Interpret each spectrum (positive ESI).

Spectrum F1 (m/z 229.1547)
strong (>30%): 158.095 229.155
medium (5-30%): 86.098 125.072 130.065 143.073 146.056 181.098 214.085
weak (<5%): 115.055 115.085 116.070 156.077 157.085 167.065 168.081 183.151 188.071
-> Best ion formula, uncertain: C11H21N2O3+. A better scan would help confirm this. (p = 0.78). tR 101 s.
Peak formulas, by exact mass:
  115.055 C9H7+
  116.070 C5H10NO2+
  125.072 C6H9N2O+
  130.065 C9H8N+ (loss of C2H13NO3)
  157.085 C8H13O3+ (loss of C3H8N2)
  158.095 C11H12N+ (loss of H9NO3)
  181.098 C9H13N2O2+ (loss of C2H8O)
  229.155 C11H21N2O3+ precursor

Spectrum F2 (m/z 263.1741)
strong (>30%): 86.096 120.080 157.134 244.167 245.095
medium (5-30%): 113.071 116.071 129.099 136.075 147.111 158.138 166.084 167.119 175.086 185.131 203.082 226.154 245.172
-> Small ions: 167.119 C9H15N2O+, 147.111 C6H15N2O2+, 116.071 C5H10NO2+, 86.096 C5H12N+. Possible markers: 86.096 (leucine or isoleucine immonium). Formula: undetermined. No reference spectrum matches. tR 104 s.

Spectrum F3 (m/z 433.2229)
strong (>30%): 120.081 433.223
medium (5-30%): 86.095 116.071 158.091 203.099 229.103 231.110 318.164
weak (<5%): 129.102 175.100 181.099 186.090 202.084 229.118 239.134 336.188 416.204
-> Small ions: 120.081 C8H10N+, 116.071 C5H10NO2+, 86.095 C5H12N+. Possible markers: 120.081 (phenylalanine immonium), 86.095 (leucine or isoleucine immonium). Formula: undetermined. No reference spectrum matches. tR 105 s.

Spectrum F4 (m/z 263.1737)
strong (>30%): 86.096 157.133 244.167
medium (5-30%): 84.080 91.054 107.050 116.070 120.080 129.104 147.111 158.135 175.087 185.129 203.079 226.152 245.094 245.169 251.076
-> Small ions: 147.111 C6H15N2O2+, 116.070 C5H10NO2+, 86.096 C5H12N+, 84.080 C5H10N+. Possible markers: 86.096 (leucine or isoleucine immonium), 84.080 (lysine or pipecolate immonium). Formula: undetermined. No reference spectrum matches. tR 104 s.

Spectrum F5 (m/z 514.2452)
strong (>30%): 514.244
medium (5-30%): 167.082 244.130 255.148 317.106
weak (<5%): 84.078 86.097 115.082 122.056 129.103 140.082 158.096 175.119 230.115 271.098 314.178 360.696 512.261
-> C21H36N7O6S+; most likely C21H35N7O6S as [M+H]+. No structure assigned. A better scan would help confirm this. (p = 0.77). tR 99 s.
Peak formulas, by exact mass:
  86.097 C5H12N+
  129.103 C6H13N2O+
  140.082 C6H10N3O+
  158.096 C11H12N+
  167.082 C8H11N2O2+
  175.119 C6H15N4O2+
  317.106 C14H21O6S+
  514.244 C21H36N7O6S+ precursor

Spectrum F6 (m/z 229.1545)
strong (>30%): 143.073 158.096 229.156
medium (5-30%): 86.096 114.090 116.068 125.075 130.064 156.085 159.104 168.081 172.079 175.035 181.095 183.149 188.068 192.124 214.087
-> Best ion formula, uncertain: C11H21N2O3+. A better scan would help confirm this. (p = 0.81). tR 100 s.
Peak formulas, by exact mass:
  86.096 C5H12N+
  114.090 C6H12NO+
  130.064 C9H8N+ (loss of C2H13NO3)
  158.096 C11H12N+ (loss of H9NO3)
  181.095 C9H13N2O2+ (loss of C2H8O)
  183.149 C10H19N2O+ (loss of CH2O2)
  229.156 C11H21N2O3+ precursor

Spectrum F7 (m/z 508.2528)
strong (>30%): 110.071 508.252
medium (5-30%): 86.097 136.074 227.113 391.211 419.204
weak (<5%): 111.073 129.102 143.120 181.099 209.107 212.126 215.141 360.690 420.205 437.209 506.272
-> C22H34N7O7+; most likely C22H33N7O7 as [M+H]+. No structure assigned. (p = 0.82). tR 98 s.
Chance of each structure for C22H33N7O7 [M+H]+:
  CC(C)CC(NC(=O)CNC(=O)C1CCC(=O)N1)C(=O)NC(Cc1cnc[nH]1)C(=O)NC(C)C(=O)O (in silico) 12%
  CCC(C)C(NC(=O)CNC(=O)C1CCC(=O)N1)C(=O)NC(Cc1cnc[nH]1)C(=O)NC(C)C(=O)O (in silico) 7%
  not listed 81%
Peak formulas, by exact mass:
  86.097 C5H12N+
  110.071 C5H8N3+
  129.102 C6H13N2O+
  136.074 C8H10NO+
  209.107 C14H13N2+
  419.204 C19H27N6O5+ (loss of C3H7NO2)
  437.209 C19H29N6O6+ (loss of C3H5NO)
  508.252 C22H34N7O7+ precursor

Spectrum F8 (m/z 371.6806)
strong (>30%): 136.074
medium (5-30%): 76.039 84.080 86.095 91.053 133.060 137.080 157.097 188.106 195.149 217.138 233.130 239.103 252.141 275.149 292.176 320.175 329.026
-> Small ions: 86.095 C5H12N+, 84.080 C5H10N+, 76.039 C2H6NO2+. Possible markers: 84.080 (lysine or pipecolate immonium). Formula: undetermined. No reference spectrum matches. tR 105 s.

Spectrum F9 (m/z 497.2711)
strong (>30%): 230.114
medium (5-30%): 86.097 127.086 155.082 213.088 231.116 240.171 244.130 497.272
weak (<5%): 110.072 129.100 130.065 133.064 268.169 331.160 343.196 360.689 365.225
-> [M+H]+ of C22H36N6O7; a weak lead is CCC(C)C(NC(=O)C1CCCN1C(=O)CN)C(=O)N1CCCC1C(=O)NC(CC(N)=O)C(=O)O or something close to it. (p = 0.52). tR 101 s.
Chance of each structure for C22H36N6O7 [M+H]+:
  CCC(C)C(NC(=O)C1CCCN1C(=O)CN)C(=O)N1CCCC1C(=O)NC(CC(N)=O)C(=O)O 30%
  CC(C)CC(NC(=O)C1CCCN1C(=O)CN)C(=O)N1CCCC1C(=O)NC(CC(N)=O)C(=O)O (in silico) 10%
  not listed 60%
Peak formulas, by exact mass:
  86.097 C5H12N+
  127.086 C6H11N2O+
  155.082 C7H11N2O2+
  230.114 C9H16N3O4+
  240.171 C12H22N3O2+
  268.169 C18H22NO+
  497.272 C22H37N6O7+ precursor

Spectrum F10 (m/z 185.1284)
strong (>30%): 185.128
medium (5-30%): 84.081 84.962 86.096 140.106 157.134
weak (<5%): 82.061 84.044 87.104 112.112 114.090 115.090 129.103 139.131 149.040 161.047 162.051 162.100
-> C9H17N2O2+; most likely C9H16N2O2 as [M+H]+. No structure assigned. Likely class: Carboxylic acids and derivatives. (p = 0.80). tR 104 s.
Chance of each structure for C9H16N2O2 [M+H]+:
  3-methyl-6-(2-methylpropyl)piperazine-2,5-dione, CC(C)CC1NC(=O)C(C)NC1=O 8%
  3-[(2S)-Butan-2-yl]-6-methylpiperazine-2,5-dione, CCC(C)C1NC(=O)C(C)NC1=O 4%
  not listed 88%
Peak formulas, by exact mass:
  84.044 C4H6NO+
  84.081 C5H10N+
  86.096 C5H12N+ (loss of C4H5NO2)
  112.112 C7H14N+ (loss of C2H3NO2)
  114.090 C6H12NO+ (loss of C3H5NO)
  129.103 C6H13N2O+ (loss of C3H4O)
  140.106 C8H14NO+ (loss of CH3NO)
  157.134 C8H17N2O+ (loss of CO)
  185.128 C9H17N2O2+ precursor

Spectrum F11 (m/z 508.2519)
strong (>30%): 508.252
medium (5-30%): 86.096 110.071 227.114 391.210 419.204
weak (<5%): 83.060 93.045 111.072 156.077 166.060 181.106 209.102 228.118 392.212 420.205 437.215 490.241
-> C22H34N7O7+; most likely C22H33N7O7 as [M+H]+. No structure assigned. (p = 0.89). tR 105 s.
Chance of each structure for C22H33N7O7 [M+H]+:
  CC(C)CC(NC(=O)CNC(=O)C1CCC(=O)N1)C(=O)NC(Cc1cnc[nH]1)C(=O)NC(C)C(=O)O (in silico) 12%
  CCC(C)C(NC(=O)CNC(=O)C1CCC(=O)N1)C(=O)NC(Cc1cnc[nH]1)C(=O)NC(C)C(=O)O (in silico) 7%
  not listed 81%
Peak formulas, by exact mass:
  86.096 C5H12N+
  93.045 C5H5N2+
  110.071 C5H8N3+
  166.060 C7H8N3O2+
  391.210 C18H27N6O4+
  419.204 C19H27N6O5+ (loss of C3H7NO2)
  437.215 C19H29N6O6+ (loss of C3H5NO)
  490.241 C22H32N7O6+ (loss of H2O)
  508.252 C22H34N7O7+ precursor

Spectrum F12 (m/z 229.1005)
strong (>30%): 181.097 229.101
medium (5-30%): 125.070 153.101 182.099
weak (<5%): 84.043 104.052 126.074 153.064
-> [M+H]+ of C10H16N2O2S; a weak lead is cyclo(methionylpropyl), CSCCC1NC(=O)C2CCCN2C1=O or something close to it. (p = 0.60). tR 108 s.
Chance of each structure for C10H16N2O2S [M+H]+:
  cyclo(methionylpropyl), CSCCC1NC(=O)C2CCCN2C1=O 60%
  not listed 40%
Peak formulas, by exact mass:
  125.070 C6H9N2O+
  153.101 C8H13N2O+ (loss of C2H4OS)
  181.097 C9H13N2O2+ (loss of CH4S)
  229.101 C10H17N2O2S+ precursor

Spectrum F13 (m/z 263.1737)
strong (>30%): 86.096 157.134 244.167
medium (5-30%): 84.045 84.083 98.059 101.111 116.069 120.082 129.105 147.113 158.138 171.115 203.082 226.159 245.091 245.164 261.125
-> Best ion formula, uncertain: C15H23N2O2+. A better scan would help confirm this. (p = 0.59). tR 105 s.
Peak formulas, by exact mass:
  84.045 C4H6NO+
  86.096 C5H12N+
  98.059 C5H8NO+
  116.069 C5H10NO2+
  120.082 C8H10N+
  147.113 C6H15N2O2+
  157.134 C8H17N2O+
  171.115 C13H15+ (loss of C2H8N2O2)
  245.164 C15H21N2O+ (loss of H2O)

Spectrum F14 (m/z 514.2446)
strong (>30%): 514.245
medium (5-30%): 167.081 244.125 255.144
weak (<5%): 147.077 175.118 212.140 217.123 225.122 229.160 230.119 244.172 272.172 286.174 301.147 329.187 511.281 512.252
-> C21H36N7O6S+; most likely C21H35N7O6S as [M+H]+. No structure assigned. A better scan would help confirm this. (p = 0.77). tR 101 s.
Peak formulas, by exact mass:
  147.077 C5H11N2O3+
  167.081 C8H11N2O2+
  175.118 C6H15N4O2+
  212.140 C10H18N3O2+
  225.122 C11H17N2O3+
  244.125 C5H18N5O6+
  244.172 C13H26NOS+
  255.144 C11H19N4O3+
  272.172 C11H22N5O3+
  514.245 C21H36N7O6S+ precursor

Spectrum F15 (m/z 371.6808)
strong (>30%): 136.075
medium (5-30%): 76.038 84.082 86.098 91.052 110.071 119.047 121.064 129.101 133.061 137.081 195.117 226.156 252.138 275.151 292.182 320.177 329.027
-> Small ions: 84.082 C5H10N+, 76.038 C2H6NO2+. Formula: undetermined. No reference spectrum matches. tR 105 s.

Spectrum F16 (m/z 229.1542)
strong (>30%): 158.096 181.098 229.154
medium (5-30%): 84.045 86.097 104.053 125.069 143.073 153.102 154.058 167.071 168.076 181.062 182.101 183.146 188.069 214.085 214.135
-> C11H21N2O3+; most likely C11H20N2O3 as [M+H]+. No structure assigned. A better scan would help confirm this. (p = 0.89). tR 102 s.
Peak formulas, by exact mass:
  84.045 C4H6NO+
  86.097 C5H12N+
  125.069 C6H9N2O+
  153.102 C8H13N2O+ (loss of C3H8O2)
  158.096 C11H12N+ (loss of H9NO3)
  181.098 C9H13N2O2+ (loss of C2H8O)
  229.154 C11H21N2O3+ precursor

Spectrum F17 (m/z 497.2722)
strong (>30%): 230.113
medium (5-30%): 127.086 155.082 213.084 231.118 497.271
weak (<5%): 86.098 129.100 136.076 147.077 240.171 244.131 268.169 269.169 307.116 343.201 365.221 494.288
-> [M+H]+ of C22H36N6O7; a weak lead is CCC(C)C(NC(=O)C1CCCN1C(=O)CN)C(=O)N1CCCC1C(=O)NC(CC(N)=O)C(=O)O or something close to it. (p = 0.52). tR 103 s.
Chance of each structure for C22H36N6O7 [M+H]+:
  CCC(C)C(NC(=O)C1CCCN1C(=O)CN)C(=O)N1CCCC1C(=O)NC(CC(N)=O)C(=O)O 30%
  CC(C)CC(NC(=O)C1CCCN1C(=O)CN)C(=O)N1CCCC1C(=O)NC(CC(N)=O)C(=O)O (in silico) 10%
  not listed 60%
Peak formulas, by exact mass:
  127.086 C6H11N2O+
  155.082 C7H11N2O2+
  230.113 C9H16N3O4+
  240.171 C12H22N3O2+
  244.131 C15H18NO2+
  343.201 C20H27N2O3+
  497.271 C22H37N6O7+ precursor

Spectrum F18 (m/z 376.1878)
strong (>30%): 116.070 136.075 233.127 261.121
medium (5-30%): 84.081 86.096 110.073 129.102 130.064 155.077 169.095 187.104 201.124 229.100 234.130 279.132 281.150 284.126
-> [M+H]+ of C19H25N3O5; a weak lead is Pro-Tyr-Pro, O=C(NC(Cc1ccc(O)cc1)C(=O)N1CCCC1C(=O)O)C1CCCN1 or something close to it. (p = 0.50). tR 106 s.
Chance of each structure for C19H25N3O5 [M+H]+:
  Pro-Tyr-Pro, O=C(NC(Cc1ccc(O)cc1)C(=O)N1CCCC1C(=O)O)C1CCCN1 42%
  Tyr-Pro-Pro, NC(Cc1ccc(O)cc1)C(=O)N1CCCC1C(=O)N1CCCC1C(=O)O 4%
  not listed 54%
Peak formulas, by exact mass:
  84.081 C5H10N+
  86.096 C5H12N+
  116.070 C5H10NO2+
  129.102 C6H13N2O+
  130.064 C9H8N+
  136.075 C8H10NO+
  169.095 C8H13N2O2+
  201.124 C9H17N2O3+
  229.100 C18H13+
  233.127 C13H17N2O2+
  261.121 C14H17N2O3+
  279.132 C14H19N2O4+ (loss of C5H7NO)
  281.150 C14H21N2O4+ (loss of C5H5NO)

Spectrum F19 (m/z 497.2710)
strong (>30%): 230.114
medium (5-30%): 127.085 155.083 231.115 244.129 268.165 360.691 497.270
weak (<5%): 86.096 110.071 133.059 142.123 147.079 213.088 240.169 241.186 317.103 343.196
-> [M+H]+ of C22H36N6O7; a weak lead is CCC(C)C(NC(=O)C1CCCN1C(=O)CN)C(=O)N1CCCC1C(=O)NC(CC(N)=O)C(=O)O or something close to it. (p = 0.52). tR 100 s.
Chance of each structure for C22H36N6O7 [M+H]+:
  CCC(C)C(NC(=O)C1CCCN1C(=O)CN)C(=O)N1CCCC1C(=O)NC(CC(N)=O)C(=O)O 30%
  CC(C)CC(NC(=O)C1CCCN1C(=O)CN)C(=O)N1CCCC1C(=O)NC(CC(N)=O)C(=O)O (in silico) 10%
  not listed 60%
Peak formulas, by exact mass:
  127.085 C6H11N2O+
  155.083 C7H11N2O2+
  244.129 C10H18N3O4+
  268.165 C13H22N3O3+
  497.270 C22H37N6O7+ precursor

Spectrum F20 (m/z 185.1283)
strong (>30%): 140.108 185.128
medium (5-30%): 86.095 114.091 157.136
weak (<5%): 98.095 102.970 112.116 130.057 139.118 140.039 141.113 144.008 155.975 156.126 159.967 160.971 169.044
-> C9H17N2O2+; most likely C9H16N2O2 as [M+H]+. No structure assigned. Likely class: Carboxylic acids and derivatives. (p = 0.82). tR 102 s.
Peak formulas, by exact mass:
  86.095 C5H12N+ (loss of C4H5NO2)
  98.095 C6H12N+ (loss of C3H5NO2)
  114.091 C6H12NO+ (loss of C3H5NO)
  140.108 C8H14NO+ (loss of CH3NO)
  185.128 C9H17N2O2+ precursor

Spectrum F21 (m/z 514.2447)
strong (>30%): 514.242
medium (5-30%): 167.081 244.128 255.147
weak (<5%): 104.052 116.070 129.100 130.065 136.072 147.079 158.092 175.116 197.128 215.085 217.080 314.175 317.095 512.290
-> C21H36N7O6S+; most likely C21H35N7O6S as [M+H]+. No structure assigned. A better scan would help confirm this. (p = 0.77). tR 100 s.
Peak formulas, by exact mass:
  104.052 C4H10NS+
  116.070 C5H10NO2+
  130.065 C9H8N+
  147.079 C10H11O+
  158.092 C6H12N3O2+
  167.081 C8H11N2O2+
  175.116 C9H19OS+
  197.128 C10H17N2O2+
  514.242 C21H36N7O6S+ precursor

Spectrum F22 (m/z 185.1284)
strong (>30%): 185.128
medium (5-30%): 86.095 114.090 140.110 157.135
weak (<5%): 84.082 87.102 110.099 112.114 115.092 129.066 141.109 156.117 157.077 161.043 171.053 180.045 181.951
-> C9H17N2O2+; most likely C9H16N2O2 as [M+H]+. No structure assigned. tR 103 s.

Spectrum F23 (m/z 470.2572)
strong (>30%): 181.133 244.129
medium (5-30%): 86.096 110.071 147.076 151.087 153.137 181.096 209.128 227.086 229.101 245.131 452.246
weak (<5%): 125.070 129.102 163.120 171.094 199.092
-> Best ion formula, uncertain: C20H40NO11+. This spectrum alone may not be enough to confirm it. (p = 0.61). tR 107 s.
Peak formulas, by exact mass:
  227.086 C18H11+
  229.101 C18H13+
  452.246 C20H38NO10+ (loss of H2O)

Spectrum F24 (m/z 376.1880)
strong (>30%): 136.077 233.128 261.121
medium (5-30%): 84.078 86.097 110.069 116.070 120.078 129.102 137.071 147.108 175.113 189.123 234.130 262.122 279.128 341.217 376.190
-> [M+H]+ of C19H25N3O5; a weak lead is Pro-Tyr-Pro, O=C(NC(Cc1ccc(O)cc1)C(=O)N1CCCC1C(=O)O)C1CCCN1 or something close to it. (p = 0.50). tR 107 s.
Chance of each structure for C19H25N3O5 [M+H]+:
  Pro-Tyr-Pro, O=C(NC(Cc1ccc(O)cc1)C(=O)N1CCCC1C(=O)O)C1CCCN1 42%
  Tyr-Pro-Pro, NC(Cc1ccc(O)cc1)C(=O)N1CCCC1C(=O)N1CCCC1C(=O)O 4%
  not listed 54%
Peak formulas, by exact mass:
  86.097 C5H12N+
  116.070 C5H10NO2+
  129.102 C6H13N2O+
  136.077 C8H10NO+
  137.071 C7H9N2O+
  189.123 C8H17N2O3+
  233.128 C13H17N2O2+
  261.121 C14H17N2O3+
  262.122 C18H16NO+
  376.190 C19H26N3O5+ precursor

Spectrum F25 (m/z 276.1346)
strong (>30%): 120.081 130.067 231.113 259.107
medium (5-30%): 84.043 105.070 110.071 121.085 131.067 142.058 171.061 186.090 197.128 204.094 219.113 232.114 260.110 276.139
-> [M+H]+ of C14H17N3O3; probably Cyclo(S-Phe-S-Gln), NC(=O)CCC1NC(=O)C(Cc2ccccc2)NC1=O or a near isomer. (p = 0.72). tR 98 s.
Chance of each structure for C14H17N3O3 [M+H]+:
  Cyclo(S-Phe-S-Gln), NC(=O)CCC1NC(=O)C(Cc2ccccc2)NC1=O 72%
  not listed 28%
Peak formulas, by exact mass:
  84.043 C4H6NO+
  105.070 C8H9+
  110.071 C5H8N3+
  120.081 C8H10N+
  186.090 C12H12NO+ (loss of C2H6N2O2)
  219.113 C12H15N2O2+ (loss of C2H3NO)
  231.113 C13H15N2O2+ (loss of CH3NO)
  259.107 C14H15N2O3+ (loss of NH3)

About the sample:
Study organism: Escherichia coli
Instrument: maXis 4G
Study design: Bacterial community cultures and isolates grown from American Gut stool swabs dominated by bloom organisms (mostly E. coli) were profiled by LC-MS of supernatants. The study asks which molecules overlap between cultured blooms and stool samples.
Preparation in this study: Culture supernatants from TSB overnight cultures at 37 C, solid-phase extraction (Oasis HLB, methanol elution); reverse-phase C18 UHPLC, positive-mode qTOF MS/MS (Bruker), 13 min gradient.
Material: culture supernatant
Extract: solid-phase extraction, methanol eluate
Medium: tryptic soy broth
Dataset: AMG Bloom Attack
